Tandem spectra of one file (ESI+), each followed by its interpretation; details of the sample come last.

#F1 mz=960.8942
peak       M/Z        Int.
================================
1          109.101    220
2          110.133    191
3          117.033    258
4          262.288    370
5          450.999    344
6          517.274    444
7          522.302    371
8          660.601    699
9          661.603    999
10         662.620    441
Best ion formula, uncertain: C61H118NO6+. Retention 830 s. Energy setting: 35.

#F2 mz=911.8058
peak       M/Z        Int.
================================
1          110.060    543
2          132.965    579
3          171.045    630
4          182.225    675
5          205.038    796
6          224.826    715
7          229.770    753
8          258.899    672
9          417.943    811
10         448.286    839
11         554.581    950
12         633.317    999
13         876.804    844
Best ion formula, uncertain: C57H108NaO6+. This scan alone may not settle the call. Some main peaks are unassigned, so the spectrum may be mixed. Retention 831 s. Energy setting: 35.

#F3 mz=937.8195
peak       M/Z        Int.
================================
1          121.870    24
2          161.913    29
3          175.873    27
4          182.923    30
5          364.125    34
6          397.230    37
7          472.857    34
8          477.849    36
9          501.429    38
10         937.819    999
Best ion formula, uncertain: C61H109O6+. This scan alone may not settle the call. Retention 828 s. Energy setting: 35.

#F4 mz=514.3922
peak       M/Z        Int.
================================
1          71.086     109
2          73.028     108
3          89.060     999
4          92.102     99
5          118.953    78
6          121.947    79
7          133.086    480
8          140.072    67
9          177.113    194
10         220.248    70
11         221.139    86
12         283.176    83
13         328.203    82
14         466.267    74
Fragments with one fitting formula: 89.060 C4H9O2+, 73.028 C3H5O2+, 71.086 C5H11+. Formula: undetermined. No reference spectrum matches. The spectrum may be mixed. Retention 831 s. Energy setting: 35.

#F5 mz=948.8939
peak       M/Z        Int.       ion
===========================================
1          117.091    135        C6H13O2+
2          133.086    999
3          161.193    194
4          177.112    704
5          187.051    207
6          207.923    189
7          218.797    194
8          221.139    263
9          326.092    219
10         385.370    268        C27H47N+•
11         931.694    553
Best ion formula, uncertain: C60H118NO6+. This scan alone may not settle the call. The spectrum may be mixed. Retention 830 s. Energy setting: 35.

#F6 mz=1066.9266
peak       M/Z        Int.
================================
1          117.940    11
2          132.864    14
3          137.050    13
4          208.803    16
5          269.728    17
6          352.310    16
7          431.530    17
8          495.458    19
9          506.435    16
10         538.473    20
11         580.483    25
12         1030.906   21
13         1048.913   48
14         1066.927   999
Neutral losses: H2O to 1048.913, 2 H2O to 1030.906. Formula: undetermined. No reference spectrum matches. Retention 830 s. Energy setting: 35.

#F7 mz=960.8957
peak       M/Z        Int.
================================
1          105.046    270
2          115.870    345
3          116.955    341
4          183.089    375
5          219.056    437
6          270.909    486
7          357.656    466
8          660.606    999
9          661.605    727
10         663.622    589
Best ion formula, uncertain: C61H118NO6+. Retention 833 s. Energy setting: 35.

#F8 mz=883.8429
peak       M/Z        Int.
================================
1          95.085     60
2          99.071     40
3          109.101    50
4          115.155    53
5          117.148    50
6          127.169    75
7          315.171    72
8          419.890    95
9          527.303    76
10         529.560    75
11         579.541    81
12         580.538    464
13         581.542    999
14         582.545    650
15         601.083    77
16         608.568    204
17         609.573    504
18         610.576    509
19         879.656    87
Fragments with one fitting formula: 109.101 C8H13+, 95.085 C7H11+. Formula: undetermined. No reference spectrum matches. Retention 834 s. Energy setting: 35.

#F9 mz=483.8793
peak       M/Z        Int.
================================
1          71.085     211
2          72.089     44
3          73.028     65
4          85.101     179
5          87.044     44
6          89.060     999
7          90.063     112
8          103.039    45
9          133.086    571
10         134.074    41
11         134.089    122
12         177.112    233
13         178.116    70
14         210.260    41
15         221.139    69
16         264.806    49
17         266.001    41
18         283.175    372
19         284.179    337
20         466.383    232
Fragments with one fitting formula: 89.060 C4H9O2+, 85.101 C6H13+, 73.028 C3H5O2+, 71.085 C5H11+. Formula: undetermined. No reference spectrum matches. The spectrum may be mixed. Retention 833 s. Energy setting: 35.

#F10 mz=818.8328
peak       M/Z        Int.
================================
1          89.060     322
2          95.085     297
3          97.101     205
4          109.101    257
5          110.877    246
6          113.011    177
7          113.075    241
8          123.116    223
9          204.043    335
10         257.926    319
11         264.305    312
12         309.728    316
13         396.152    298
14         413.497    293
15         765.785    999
Probably Cer 54:0;O3, C54H109NO4, as [M+H-H2O]+. Retention 834 s. Energy setting: 35.

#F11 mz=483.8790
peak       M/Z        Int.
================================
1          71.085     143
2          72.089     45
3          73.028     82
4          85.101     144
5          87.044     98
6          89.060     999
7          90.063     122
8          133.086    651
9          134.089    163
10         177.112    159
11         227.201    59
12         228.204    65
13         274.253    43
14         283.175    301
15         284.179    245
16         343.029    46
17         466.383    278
Fragments with one fitting formula: 89.060 C4H9O2+, 87.044 C4H7O2+, 85.101 C6H13+, 73.028 C3H5O2+, 71.085 C5H11+. Formula: undetermined. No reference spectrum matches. The spectrum may be mixed. Retention 829 s. Energy setting: 35.

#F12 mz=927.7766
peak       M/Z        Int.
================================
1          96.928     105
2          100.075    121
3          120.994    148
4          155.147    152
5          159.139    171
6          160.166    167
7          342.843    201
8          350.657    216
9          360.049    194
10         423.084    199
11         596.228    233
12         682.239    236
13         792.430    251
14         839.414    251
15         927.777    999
Composition C57H108KO6+; not identified further. This ion alone may not settle the call. Some main peaks are unassigned, so the spectrum may be mixed. Retention 832 s. Energy setting: 35.

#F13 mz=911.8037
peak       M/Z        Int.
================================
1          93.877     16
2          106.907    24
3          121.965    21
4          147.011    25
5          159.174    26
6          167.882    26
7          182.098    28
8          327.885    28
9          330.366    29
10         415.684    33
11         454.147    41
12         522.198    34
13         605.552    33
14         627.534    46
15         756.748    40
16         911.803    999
Best ion formula, uncertain: C59H107O6+. This scan alone may not settle the call. Retention 828 s. Energy setting: 35.

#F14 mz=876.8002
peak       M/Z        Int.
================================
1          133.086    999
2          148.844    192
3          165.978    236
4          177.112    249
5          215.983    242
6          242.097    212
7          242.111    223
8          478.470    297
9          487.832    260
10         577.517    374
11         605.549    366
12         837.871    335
Best ion formula, uncertain: C55H106NO6+. Retention 836 s. Energy setting: 35.

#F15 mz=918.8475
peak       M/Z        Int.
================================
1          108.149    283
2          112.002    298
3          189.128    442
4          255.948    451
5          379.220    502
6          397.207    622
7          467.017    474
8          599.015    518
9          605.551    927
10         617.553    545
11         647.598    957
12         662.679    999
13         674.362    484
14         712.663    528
Composition C58H112NO6+; not identified further. Retention 827 s. Energy setting: 35.

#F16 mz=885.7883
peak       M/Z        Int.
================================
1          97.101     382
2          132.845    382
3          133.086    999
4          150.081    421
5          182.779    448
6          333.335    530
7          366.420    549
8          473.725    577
Composition C55H106NaO6+; not identified further. This scan alone may not settle the call. Some main peaks are unassigned, so the spectrum may be mixed. Retention 831 s. Energy setting: 35.

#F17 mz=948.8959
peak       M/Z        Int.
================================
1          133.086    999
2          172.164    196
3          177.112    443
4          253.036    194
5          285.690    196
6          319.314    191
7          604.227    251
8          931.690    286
Best ion formula, uncertain: C60H118NO6+. The spectrum may be mixed. Retention 834 s. Energy setting: 35.

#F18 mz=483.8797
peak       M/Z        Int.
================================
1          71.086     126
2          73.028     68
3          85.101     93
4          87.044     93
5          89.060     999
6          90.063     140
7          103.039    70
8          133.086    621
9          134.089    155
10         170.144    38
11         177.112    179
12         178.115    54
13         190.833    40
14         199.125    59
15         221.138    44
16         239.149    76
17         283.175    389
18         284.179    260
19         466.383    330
Fragments with one fitting formula: 103.039 C4H7O3+, 89.060 C4H9O2+, 87.044 C4H7O2+, 85.101 C6H13+, 73.028 C3H5O2+, 71.086 C5H11+. Formula: undetermined. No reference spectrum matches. The spectrum may be mixed. Retention 836 s. Energy setting: 35.

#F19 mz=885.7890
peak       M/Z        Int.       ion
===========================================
1          95.085     15         C7H11+
2          97.063     16         C4H10NaO+
3          113.128    18
4          132.831    20
5          332.084    25
6          426.904    29
7          554.761    26
8          579.534    75
9          601.518    51         C37H70NaO4+
10         814.810    25
11         885.788    999        C55H106NaO6+ (precursor)
Best ion formula, uncertain: C55H106NaO6+. Retention 829 s. Energy setting: 35.

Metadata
Source: Homo sapiens
Acquired on: Obitrap ID-X Tribrid
Decomposition stage: Skeletonised
Material: tibial bone
Method: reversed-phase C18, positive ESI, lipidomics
Time: 834 days post-mortem
Clinical group: deceased body donor
Project: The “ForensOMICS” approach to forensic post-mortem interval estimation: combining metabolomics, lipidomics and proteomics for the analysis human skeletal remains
